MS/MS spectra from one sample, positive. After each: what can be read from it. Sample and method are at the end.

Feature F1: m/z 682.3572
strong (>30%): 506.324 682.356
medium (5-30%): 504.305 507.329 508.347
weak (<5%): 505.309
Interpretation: Mass differences fit C6H8O6 to 506.324. Formula candidates: C36H53NNaO10+, score 0.16. tR 6.2 min.

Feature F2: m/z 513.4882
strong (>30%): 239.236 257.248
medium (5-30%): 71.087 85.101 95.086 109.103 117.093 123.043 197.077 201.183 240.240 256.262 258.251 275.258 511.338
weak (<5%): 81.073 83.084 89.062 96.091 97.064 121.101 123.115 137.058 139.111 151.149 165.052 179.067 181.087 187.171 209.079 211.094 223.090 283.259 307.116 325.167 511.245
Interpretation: Possibly a dimer of the ion at 257.248. Formula candidates: C32H65O4+, score 0.79. If right, neutral C32H64O4, [M+H]+. If C32H65O4+: fragments: 275.258 C16H35O3+, 257.248 C16H33O2+, 239.236 C16H31O+, 121.101 C9H13+, 95.086 C7H11+, 85.101 C6H13+. tR 8.9 min.

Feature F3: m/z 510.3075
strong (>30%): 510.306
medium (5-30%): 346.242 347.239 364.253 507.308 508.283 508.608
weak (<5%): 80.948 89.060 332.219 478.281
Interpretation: Mass differences fit CH4O to 478.281. By mass alone: 89.060 C4H9O2+. tR 4.7 min.

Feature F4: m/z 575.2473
strong (>30%): 381.202 [C22H30NaO4+] 399.215 [C22H32NaO5+]
medium (5-30%): 382.204 400.217 575.249 [C28H40NaO11+ (precursor)]
weak (<5%): 139.011 199.020 [C6H8NaO6+] 383.211
Interpretation: C28H40NaO11+; most likely C28H40O11 as [M+Na]+. No structure assigned. (p = 0.77). tR 5.4 min.

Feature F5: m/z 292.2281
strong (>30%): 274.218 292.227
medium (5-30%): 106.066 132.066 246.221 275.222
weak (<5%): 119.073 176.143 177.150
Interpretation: C18H30NO2+; most likely C18H29NO2 as [M+H]+. No structure assigned. tR 5.0 min.

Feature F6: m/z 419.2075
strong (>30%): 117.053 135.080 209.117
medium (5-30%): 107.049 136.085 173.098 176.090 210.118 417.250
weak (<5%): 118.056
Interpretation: By mass alone: 135.080 C9H11O+, 107.049 C7H7O+. Formula candidates: C24H27N4O3+, score 0.33. tR 5.4 min.

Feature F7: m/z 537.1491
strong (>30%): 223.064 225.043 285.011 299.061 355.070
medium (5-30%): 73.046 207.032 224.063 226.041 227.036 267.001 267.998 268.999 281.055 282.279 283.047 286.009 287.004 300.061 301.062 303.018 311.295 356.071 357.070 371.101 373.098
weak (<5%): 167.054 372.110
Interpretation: Likely siloxane background ion. (p = 0.95). tR 9.0 min.

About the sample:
Species: Homo sapiens
MS platform: maXis
Preparation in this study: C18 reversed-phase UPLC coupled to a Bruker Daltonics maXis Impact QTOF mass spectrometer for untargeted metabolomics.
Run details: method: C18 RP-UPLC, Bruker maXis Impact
Project: ONR Fecal match - ONR Plasma match
Accession: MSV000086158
